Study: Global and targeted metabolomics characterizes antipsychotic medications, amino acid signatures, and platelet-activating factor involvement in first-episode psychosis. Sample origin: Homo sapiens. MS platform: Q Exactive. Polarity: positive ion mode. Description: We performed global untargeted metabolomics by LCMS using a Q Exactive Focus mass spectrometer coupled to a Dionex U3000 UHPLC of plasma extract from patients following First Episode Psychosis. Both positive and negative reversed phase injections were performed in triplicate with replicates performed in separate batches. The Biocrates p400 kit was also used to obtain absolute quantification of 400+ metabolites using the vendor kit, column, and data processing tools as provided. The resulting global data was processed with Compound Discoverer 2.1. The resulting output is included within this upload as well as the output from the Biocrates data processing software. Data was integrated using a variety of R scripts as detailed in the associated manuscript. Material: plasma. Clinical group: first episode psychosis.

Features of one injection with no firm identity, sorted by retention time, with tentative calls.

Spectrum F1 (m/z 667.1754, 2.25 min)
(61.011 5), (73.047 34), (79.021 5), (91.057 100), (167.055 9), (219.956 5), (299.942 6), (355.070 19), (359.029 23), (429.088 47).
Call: Likely siloxane background ion.

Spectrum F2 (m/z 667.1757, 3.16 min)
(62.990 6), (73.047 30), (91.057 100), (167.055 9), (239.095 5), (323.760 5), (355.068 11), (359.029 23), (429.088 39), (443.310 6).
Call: Likely siloxane background ion.

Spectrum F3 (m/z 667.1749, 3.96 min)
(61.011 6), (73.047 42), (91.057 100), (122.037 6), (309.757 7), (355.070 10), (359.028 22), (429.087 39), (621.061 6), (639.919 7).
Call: Likely siloxane background ion.

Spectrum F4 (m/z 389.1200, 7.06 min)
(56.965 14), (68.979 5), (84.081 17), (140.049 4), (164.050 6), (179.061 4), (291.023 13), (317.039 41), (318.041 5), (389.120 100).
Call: Small ions: 84.081 C5H10N+.

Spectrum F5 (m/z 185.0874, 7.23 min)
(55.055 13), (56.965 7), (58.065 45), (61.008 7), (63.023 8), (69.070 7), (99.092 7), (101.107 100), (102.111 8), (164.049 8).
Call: Small ions: 99.092 C5H11N2+, 58.065 C3H8N+.

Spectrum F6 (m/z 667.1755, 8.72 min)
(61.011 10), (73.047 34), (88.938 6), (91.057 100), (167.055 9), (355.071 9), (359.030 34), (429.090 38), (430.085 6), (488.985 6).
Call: Likely siloxane background ion.

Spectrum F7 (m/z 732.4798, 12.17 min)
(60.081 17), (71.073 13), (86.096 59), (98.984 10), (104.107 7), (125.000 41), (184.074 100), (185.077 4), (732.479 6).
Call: Formula candidates: C38H71NO10P+ (score 0.56, explains 86%). If right, neutral C38H70NO10P, [M+H]+. If C38H71NO10P+: main product ions: 184.074 C5H15NO4P+, 125.000 C2H6O4P+, 104.107 C5H14NO+, 98.984 H4O4P+, 86.096 C5H12N+, 60.081 C3H10N+.

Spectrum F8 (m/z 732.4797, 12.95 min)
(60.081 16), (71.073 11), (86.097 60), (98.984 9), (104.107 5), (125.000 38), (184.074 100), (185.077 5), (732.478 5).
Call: Formula candidates: C38H71NO10P+ (score 0.65, explains 95%). If right, neutral C38H70NO10P, [M+H]+. If C38H71NO10P+: fragment formulas: 184.074 C5H15NO4P+, 125.000 C2H6O4P+, 104.107 C5H14NO+, 98.984 H4O4P+, 86.097 C5H12N+, 60.081 C3H10N+.
